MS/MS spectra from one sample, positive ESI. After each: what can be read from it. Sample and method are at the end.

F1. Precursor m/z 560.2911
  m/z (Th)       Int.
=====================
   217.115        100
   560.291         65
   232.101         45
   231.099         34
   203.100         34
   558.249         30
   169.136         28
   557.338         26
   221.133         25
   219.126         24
Likely formula C24H41N5O10 ([M+H]+, ion C24H42N5O10+). A better scan would help confirm this. Confidence 0.92. RT = 140 s.
Ranked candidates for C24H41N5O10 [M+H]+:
- CCC(C)C(NC(=O)C(CCC(=O)O)NC(=O)C(N)C(C)O)C(=O)N1CCCC1C(=O)NC(C(=O)O)C(C)O (in silico): 0.11
- CC(C)CC(NC(=O)C(CCC(=O)O)NC(=O)C(N)C(C)O)C(=O)N1CCCC1C(=O)NC(C(=O)O)C(C)O (in silico): 0.07
- something else: 0.82

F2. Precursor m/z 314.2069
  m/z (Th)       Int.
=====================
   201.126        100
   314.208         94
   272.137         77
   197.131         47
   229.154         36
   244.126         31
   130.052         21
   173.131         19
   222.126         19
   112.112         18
The ion is C15H28N3O4+. A better scan would help confirm this. RT = 142 s

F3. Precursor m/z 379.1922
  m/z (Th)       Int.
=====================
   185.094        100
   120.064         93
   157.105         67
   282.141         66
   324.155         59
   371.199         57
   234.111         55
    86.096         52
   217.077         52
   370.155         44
Small ions: 120.064 C4H10NO3+, 86.096 C5H12N+. RT = 138 s

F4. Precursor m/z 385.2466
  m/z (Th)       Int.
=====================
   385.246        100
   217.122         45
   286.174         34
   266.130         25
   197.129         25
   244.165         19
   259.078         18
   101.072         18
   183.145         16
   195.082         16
Likely formula C18H32N4O5 ([M+H]+, ion C18H33N4O5+). A better scan would help confirm this. Confidence 0.88. RT = 130 s

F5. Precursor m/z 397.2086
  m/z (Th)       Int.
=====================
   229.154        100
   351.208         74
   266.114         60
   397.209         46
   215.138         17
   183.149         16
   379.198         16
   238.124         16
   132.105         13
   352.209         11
Precursor loses H2O to 379.198. Likely formula C18H28N4O6 ([M+H]+, ion C18H29N4O6+). Confidence 0.90. RT = 150 s.
Ranked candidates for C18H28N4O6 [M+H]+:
- CCC(C)C(NC(=O)C1CCCN1C(=O)CNC(=O)C1CCC(=O)N1)C(=O)O (in silico): 0.18
- CC(C)CC(NC(=O)C1CCCN1C(=O)CNC(=O)C1CCC(=O)N1)C(=O)O (in silico): 0.05
- something else: 0.77

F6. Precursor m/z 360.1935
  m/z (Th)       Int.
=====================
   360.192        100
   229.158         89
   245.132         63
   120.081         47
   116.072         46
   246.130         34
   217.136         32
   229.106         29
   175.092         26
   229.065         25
[M+H]+ of C19H25N3O4; a weak lead is Pro-Phe-Pro, O=C(NC(Cc1ccccc1)C(=O)N1CCCC1C(=O)O)C1CCCN1 or something close to it. A better scan would help confirm this. Confidence 0.51. RT = 152 s.
Ranked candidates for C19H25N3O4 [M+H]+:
- Pro-Phe-Pro, O=C(NC(Cc1ccccc1)C(=O)N1CCCC1C(=O)O)C1CCCN1: 0.51
- Phe-Pro-Pro, NC(Cc1ccccc1)C(=O)N1CCCC1C(=O)N1CCCC1C(=O)O: 0.06
- something else: 0.43

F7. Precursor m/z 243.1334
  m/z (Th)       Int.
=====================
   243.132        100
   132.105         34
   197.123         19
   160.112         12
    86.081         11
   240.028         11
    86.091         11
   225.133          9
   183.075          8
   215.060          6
Tentative composition C11H19N2O4+. RT = 144 s

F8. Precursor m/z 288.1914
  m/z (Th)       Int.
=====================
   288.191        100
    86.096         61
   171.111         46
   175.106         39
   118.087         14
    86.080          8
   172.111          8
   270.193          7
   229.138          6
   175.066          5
Tentative composition C13H26N3O4+. Confidence 0.60. RT = 132 s.
Ranked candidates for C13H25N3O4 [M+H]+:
- Ile-Gly-Val, CCC(C)C(N)C(=O)NCC(=O)NC(C(=O)O)C(C)C: 0.18
- Leu-Gly-Val, CC(C)CC(N)C(=O)NCC(=O)NC(C(=O)O)C(C)C: 0.13
- Gly-Leu-Val, CC(C)CC(NC(=O)CN)C(=O)NC(C(=O)O)C(C)C: 0.03
- something else: 0.66

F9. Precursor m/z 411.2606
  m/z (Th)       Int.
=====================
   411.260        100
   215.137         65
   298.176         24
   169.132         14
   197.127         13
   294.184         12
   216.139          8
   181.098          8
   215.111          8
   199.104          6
Likely formula C20H34N4O5 ([M+H]+, ion C20H35N4O5+). A better scan would help confirm this. Confidence 0.84. RT = 155 s

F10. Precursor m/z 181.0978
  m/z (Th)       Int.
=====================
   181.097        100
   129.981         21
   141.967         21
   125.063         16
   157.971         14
Tentative composition C9H13N2O2+. A better scan would help confirm this. RT = 137 s

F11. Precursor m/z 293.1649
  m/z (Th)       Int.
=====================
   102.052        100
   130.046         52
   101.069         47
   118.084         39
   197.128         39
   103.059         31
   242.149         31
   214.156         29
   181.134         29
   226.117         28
Unknown. RT = 145 s

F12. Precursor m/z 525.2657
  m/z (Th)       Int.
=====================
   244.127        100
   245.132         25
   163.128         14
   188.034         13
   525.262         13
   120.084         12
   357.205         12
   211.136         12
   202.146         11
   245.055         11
Likely formula C23H36N6O8 ([M+H]+, ion C23H37N6O8+). A better scan would help confirm this. Confidence 0.84. RT = 146 s

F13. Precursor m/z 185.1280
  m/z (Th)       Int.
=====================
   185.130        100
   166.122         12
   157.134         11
Precursor loses CO to 157.134. Tentative composition C9H17N2O2+. Another ion of the same compound would help confirm this. RT = 129 s

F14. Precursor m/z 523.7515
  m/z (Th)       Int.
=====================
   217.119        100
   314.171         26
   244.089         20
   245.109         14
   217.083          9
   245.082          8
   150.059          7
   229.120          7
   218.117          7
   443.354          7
No confident match or formula. RT = 136 s

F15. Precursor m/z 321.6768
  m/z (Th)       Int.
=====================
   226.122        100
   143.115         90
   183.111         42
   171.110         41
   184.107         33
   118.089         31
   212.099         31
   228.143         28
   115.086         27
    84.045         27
Small ions: 115.086 C5H11N2O+, 84.045 C4H6NO+. RT = 157 s

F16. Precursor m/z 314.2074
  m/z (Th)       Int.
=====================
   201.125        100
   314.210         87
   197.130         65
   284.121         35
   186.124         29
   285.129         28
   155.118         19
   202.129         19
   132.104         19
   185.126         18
The ion is C15H28N3O4+. A better scan would help confirm this. Confidence 0.95. RT = 154 s

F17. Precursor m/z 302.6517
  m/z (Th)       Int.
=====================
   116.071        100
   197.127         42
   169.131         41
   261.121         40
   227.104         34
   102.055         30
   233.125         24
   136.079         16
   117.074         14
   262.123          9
Small ions: 102.055 C4H8NO2+. RT = 148 s

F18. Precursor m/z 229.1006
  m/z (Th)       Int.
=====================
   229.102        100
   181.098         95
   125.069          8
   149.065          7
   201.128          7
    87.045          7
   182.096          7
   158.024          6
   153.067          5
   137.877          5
Precursor loses CH4S to 181.098. Likely formula C10H16N2O2S ([M+H]+, ion C10H17N2O2S+). A better scan would help confirm this. Confidence 0.92. RT = 130 s.
Ranked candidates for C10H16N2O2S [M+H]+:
- cyclo(methionylpropyl), CSCCC1NC(=O)C2CCCN2C1=O: 0.31
- something else: 0.69

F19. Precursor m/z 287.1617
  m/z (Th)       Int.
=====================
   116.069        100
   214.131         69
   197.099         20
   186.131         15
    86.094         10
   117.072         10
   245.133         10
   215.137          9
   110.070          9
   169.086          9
Small ions: 116.069 C5H10NO2+. RT = 145 s

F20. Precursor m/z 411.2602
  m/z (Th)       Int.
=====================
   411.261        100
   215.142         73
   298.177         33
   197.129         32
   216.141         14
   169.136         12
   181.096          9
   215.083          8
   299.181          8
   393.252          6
Likely formula C20H34N4O5 ([M+H]+, ion C20H35N4O5+). A better scan would help confirm this. Confidence 0.82. RT = 156 s

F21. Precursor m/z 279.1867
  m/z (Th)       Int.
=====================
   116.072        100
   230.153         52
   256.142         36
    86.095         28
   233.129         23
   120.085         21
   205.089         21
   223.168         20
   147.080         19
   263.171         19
Small ions: 116.072 C5H10NO2+, 86.095 C5H12N+. RT = 133 s

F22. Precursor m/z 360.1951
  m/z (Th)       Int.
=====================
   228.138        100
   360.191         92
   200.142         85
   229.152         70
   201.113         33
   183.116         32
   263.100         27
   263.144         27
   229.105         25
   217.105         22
Tentative formulas, best first: C16H30N3O4S+ (84% of fragment height). RT = 156 s

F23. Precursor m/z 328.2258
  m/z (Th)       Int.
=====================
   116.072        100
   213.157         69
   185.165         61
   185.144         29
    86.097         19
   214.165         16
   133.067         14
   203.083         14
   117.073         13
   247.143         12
Tentative composition C16H30N3O4+. A better scan would help confirm this. Confidence 0.70. RT = 128 s

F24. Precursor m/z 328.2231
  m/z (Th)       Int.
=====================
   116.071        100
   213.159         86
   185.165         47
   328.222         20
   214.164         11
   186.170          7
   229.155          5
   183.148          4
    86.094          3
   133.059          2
[M+H]+ of C16H29N3O4; a weak lead is Ile-Val-Pro, CCC(C)C(N)C(=O)NC(C(=O)N1CCCC1C(=O)O)C(C)C or something close to it. Confidence 0.52. RT = 131 s.
Ranked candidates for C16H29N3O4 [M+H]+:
- Val-Leu-Pro, CC(C)CC(NC(=O)C(N)C(C)C)C(=O)N1CCCC1C(=O)O: 0.29
- Val-Ile-Pro, CCC(C)C(NC(=O)C(N)C(C)C)C(=O)N1CCCC1C(=O)O: 0.14
- Ile-Val-Pro, CCC(C)C(N)C(=O)NC(C(=O)N1CCCC1C(=O)O)C(C)C: 0.06
- Leu-Val-Pro, CC(C)CC(N)C(=O)NC(C(=O)N1CCCC1C(=O)O)C(C)C: 0.05
- something else: 0.46

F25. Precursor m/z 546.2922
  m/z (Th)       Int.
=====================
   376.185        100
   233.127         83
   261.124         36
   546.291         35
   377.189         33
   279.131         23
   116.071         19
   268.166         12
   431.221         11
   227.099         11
Tentative composition C27H40N5O7+. Confidence 0.59. RT = 153 s.
Ranked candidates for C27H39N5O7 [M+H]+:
- CC(N)C(=O)NC(C(=O)N1CCCC1C(=O)NC(Cc1ccc(O)cc1)C(=O)N1CCCC1C(=O)O)C(C)C: 0.16
- CCCC(NC(=O)C(C)N)C(=O)N1CCCC1C(=O)NC(Cc1ccc(O)cc1)C(=O)N1CCCC1C(=O)O (in silico): 0.05
- something else: 0.79

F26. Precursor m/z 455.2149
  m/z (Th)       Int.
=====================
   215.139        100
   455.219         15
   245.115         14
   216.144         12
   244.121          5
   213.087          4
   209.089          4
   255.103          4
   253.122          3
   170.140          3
Likely formula C20H30N4O8 ([M+H]+, ion C20H31N4O8+). A better scan would help confirm this. Confidence 0.83. RT = 129 s.
Ranked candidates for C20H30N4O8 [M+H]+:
- CC(C)C(NC(=O)C1CCCN1C(=O)C(CCC(=O)O)NC(=O)C1CCC(=O)N1)C(=O)O (in silico): 0.13
- something else: 0.87

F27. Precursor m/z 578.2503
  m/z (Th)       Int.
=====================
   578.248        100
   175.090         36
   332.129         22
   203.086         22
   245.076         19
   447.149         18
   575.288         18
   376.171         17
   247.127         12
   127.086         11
No annotation. RT = 147 s

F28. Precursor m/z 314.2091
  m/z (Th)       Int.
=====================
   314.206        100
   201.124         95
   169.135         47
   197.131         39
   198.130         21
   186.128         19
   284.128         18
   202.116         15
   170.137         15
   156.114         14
The ion is C15H28N3O4+. A better scan would help confirm this. Confidence 0.93. RT = 152 s

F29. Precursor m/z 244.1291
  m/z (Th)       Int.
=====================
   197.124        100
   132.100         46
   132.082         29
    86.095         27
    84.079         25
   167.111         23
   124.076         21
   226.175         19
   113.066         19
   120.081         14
Tentative composition C10H18N3O4+. A better scan would help confirm this. Confidence 0.75. RT = 141 s

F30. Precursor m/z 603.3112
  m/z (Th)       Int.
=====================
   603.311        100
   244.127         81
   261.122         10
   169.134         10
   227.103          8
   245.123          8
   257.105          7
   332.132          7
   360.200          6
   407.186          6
[M+H]+ of C29H42N6O8; a weak lead is CC(C)C(N)C(=O)N1CCCC1C(=O)NC(Cc1ccc(O)cc1)C(=O)N1CCCC1C(=O)NC(CCC(N)=O)C(=O)O or something close to it. A better scan would help confirm this. Confidence 0.68. RT = 135 s.
Ranked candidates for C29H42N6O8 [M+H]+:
- CC(C)C(N)C(=O)N1CCCC1C(=O)NC(Cc1ccc(O)cc1)C(=O)N1CCCC1C(=O)NC(CCC(N)=O)C(=O)O: 0.68
- something else: 0.32

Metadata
Mass spectrometer: maXis
Run type: blank
Dataset: Staphylococcus healthy skin isolates
